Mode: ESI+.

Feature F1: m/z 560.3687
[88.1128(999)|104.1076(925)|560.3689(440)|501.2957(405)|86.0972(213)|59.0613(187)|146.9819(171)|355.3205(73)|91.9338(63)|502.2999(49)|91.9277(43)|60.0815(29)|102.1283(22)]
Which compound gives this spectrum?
Tentatively the lipid LPC 19:0 (C27H56NO7P, [M+Na]+). It comes off at 5.6 min.
Peak assignments: 86.0972 C5H12N+ | 88.1128 C5H14N+ | 104.1076 C5H14NO+ | 146.9819 C2H5NaO4P+ | 355.3205 C22H43O3+ | 501.2957 C24H47NaO7P+ (C3H9N lost) | 560.3689 precursor

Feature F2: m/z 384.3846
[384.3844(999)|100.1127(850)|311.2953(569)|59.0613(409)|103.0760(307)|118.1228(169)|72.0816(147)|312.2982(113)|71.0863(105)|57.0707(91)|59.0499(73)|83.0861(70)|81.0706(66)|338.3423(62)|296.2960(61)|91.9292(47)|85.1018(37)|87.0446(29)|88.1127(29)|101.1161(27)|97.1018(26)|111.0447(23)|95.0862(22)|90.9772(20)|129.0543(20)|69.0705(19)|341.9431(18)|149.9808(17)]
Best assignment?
Tentatively Diethylaminoethyl stearate, CCCCCCCCCCCCCCCCCC(=O)OCCN(CC)CC or a related isomer (C24H49NO2, [M+H]+). Likely class: Fatty Acyls. It comes off at 5.7 min.
Ranked candidates for C24H49NO2 [M+H]+: Diethylaminoethyl stearate, CCCCCCCCCCCCCCCCCC(=O)OCCN(CC)CC, p=0.59 | something else, p=0.41
Peak assignments: 57.0707 C4H9+ | 59.0499 C3H7O+ | 71.0863 C5H11+ | 72.0816 C4H10N+ | 81.0706 C6H9+ | 83.0861 C6H11+ | 85.1018 C6H13+ | 100.1127 C6H14N+ | 103.0760 C5H11O2+ | 118.1228 C6H16NO+ | 296.2960 C19H38NO+ (C5H12O lost) | 311.2953 C20H39O2+ (C4H11N lost) | 338.3423 C22H44NO+ (C2H6O lost) | 384.3844 precursor

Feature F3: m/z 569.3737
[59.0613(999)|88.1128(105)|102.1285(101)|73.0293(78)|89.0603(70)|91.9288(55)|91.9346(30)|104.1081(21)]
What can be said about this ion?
By mass alone: 102.1285 C6H16N+, 89.0603 C4H9O2+, 88.1128 C5H14N+, 73.0293 C3H5O2+, 59.0613 C2H7N2+. Formula candidates: C37H49N2O3+, score 0.11. It comes off at 5.7 min.

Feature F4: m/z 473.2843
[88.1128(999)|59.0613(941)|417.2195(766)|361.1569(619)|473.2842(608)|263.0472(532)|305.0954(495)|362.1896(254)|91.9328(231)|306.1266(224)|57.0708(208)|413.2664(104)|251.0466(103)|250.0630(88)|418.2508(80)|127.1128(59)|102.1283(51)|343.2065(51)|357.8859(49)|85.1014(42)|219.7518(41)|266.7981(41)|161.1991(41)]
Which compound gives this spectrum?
Mass differences fit C2H4O2 to 413.2664. By mass alone: 102.1283 C6H16N+, 88.1128 C5H14N+, 59.0613 C2H7N2+, 57.0708 C4H9+. It comes off at 5.6 min.

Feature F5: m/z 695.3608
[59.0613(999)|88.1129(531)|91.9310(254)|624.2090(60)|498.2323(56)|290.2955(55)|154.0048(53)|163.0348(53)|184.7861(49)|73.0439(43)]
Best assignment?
Tentative composition C35H57N2O8P2+. Another ion of the same compound would help confirm this. It comes off at 5.7 min.
Peak assignments: 59.0613 C2H7N2+ | 88.1129 C5H14N+ | 163.0348 C4H7N2O5+

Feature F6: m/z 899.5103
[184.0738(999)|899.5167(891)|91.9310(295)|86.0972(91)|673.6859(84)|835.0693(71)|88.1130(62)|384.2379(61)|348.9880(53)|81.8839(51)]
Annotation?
By mass alone: 88.1130 C5H14N+, 86.0972 C5H12N+. It comes off at 5.6 min.

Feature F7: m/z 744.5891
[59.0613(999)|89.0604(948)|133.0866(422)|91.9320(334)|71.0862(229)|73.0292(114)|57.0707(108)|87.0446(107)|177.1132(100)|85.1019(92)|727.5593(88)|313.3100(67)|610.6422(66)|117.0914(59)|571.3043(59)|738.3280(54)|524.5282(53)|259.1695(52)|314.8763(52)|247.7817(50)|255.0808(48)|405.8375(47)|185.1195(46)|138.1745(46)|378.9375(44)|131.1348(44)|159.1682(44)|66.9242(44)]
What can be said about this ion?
By mass alone: 89.0604 C4H9O2+, 87.0446 C4H7O2+, 85.1019 C6H13+, 73.0292 C3H5O2+, 71.0862 C5H11+, 59.0613 C2H7N2+, 57.0707 C4H9+. Often a marker: 89.0604 (polyethylene glycol unit); isomers are possible. It comes off at 5.7 min.

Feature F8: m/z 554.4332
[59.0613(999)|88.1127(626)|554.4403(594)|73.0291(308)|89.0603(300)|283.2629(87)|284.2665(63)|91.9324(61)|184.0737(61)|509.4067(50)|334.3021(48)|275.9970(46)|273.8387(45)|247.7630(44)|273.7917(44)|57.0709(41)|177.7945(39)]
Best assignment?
By mass alone: 89.0603 C4H9O2+, 88.1127 C5H14N+, 73.0291 C3H5O2+, 59.0613 C2H7N2+. Often a marker: 89.0603 (polyethylene glycol unit); isomers are possible. Formula candidates: C34H56N3O3+, score 0.09. It comes off at 5.7 min.

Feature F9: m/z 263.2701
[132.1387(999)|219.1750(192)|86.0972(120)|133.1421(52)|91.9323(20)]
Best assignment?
Tentative composition C14H35N2O2+. It comes off at 5.7 min.
Peak assignments: 86.0972 C5H12N+ (C9H23NO2 lost) | 132.1387 C7H18NO+ (C7H17NO lost)

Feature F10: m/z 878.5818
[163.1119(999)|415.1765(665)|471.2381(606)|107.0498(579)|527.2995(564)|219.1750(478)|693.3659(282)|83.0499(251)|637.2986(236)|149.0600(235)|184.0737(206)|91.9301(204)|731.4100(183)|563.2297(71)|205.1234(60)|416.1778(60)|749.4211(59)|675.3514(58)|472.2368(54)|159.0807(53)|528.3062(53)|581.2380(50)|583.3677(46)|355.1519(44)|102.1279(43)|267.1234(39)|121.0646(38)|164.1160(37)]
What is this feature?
Likely formula C52H76O10 ([M+NH4]+, ion C52H80NO10+). Likely class: Benzene and substituted derivatives. It comes off at 5.6 min.
Peak assignments: 83.0499 C5H7O+ | 107.0498 C7H7O+ | 149.0600 C9H9O2+ | 159.0807 C11H11O+ | 163.1119 C11H15O+ | 205.1234 C13H17O2+ | 219.1750 C15H23O+ | 355.1519 C28H19+ | 415.1765 C23H27O7+ | 472.2368 C26H34NO7+ | 527.2995 C31H43O7+ | 581.2380 C32H37O10+ | 583.3677 C35H51O7+ | 693.3659 C40H53O10+ (C12H27N lost)

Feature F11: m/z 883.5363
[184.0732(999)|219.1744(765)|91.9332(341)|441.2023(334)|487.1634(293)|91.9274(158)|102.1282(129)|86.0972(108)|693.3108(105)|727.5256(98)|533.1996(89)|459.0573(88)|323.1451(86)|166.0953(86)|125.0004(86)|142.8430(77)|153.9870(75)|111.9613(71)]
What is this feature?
By mass alone: 102.1282 C6H16N+, 86.0972 C5H12N+. It comes off at 5.6 min.

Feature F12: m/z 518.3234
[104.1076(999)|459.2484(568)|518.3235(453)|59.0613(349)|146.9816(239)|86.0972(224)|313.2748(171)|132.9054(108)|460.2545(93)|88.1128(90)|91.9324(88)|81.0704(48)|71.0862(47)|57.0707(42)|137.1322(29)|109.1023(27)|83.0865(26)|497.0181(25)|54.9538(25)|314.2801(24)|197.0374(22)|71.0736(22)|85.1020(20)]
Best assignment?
Tentatively the lipid LPC 16:0 (C24H50NO7P, [M+Na]+). It comes off at 5.6 min.
Peak assignments: 57.0707 C4H9+ | 71.0862 C5H11+ | 81.0704 C6H9+ | 86.0972 C5H12N+ | 88.1128 C5H14N+ | 104.1076 C5H14NO+ | 146.9816 C2H5NaO4P+ | 313.2748 C19H37O3+ | 459.2484 C21H41NaO7P+ (C3H9N lost) | 518.3235 precursor

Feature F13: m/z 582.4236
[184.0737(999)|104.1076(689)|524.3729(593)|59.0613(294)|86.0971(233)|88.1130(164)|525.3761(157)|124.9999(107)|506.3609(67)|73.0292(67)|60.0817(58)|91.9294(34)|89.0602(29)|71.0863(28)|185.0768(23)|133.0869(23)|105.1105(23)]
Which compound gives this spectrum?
By mass alone: 104.1076 C5H14NO+, 88.1130 C5H14N+, 86.0971 C5H12N+, 73.0292 C3H5O2+, 60.0817 C3H10N+, 59.0613 C2H7N2+. Often a marker: 104.1076 (choline); isomers are possible. It comes off at 5.6 min.

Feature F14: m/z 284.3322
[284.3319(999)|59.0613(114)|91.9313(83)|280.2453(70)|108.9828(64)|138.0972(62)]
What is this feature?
Tentative composition C19H42N+. It comes off at 5.7 min.

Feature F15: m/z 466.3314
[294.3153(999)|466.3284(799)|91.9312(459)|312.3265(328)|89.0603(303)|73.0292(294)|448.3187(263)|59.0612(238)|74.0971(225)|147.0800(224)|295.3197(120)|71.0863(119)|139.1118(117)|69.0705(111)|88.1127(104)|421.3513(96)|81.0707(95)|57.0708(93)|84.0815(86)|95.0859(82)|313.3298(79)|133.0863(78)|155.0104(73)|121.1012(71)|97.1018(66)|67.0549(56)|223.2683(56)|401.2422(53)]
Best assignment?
Probably LPE O-18:1, C23H48NO6P, as [M+H]+. It comes off at 5.6 min.
Peak assignments: 57.0708 C4H9+ | 67.0549 C5H7+ | 69.0705 C5H9+ | 71.0863 C5H11+ | 73.0292 C3H5O2+ | 74.0971 C4H12N+ | 81.0707 C6H9+ | 84.0815 C5H10N+ | 88.1127 C5H14N+ | 95.0859 C7H11+ | 97.1018 C7H13+ | 121.1012 C9H13+ | 139.1118 C9H15O+ | 147.0800 C10H11O+ | 155.0104 C3H8O5P+ | 294.3153 C20H40N+ (C3H9O6P lost) | 312.3265 C20H42NO+ (C3H7O5P lost) | 448.3187 C23H47NO5P+ (H2O lost) | 466.3284 precursor

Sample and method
Source: Homo sapiens
Acquired on: Q-Exactive
Preparation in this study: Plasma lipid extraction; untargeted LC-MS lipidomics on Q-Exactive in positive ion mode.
Method: positive mode LC-MS, Q-Exactive
Clinical group: normal control
Material: plasma
Title: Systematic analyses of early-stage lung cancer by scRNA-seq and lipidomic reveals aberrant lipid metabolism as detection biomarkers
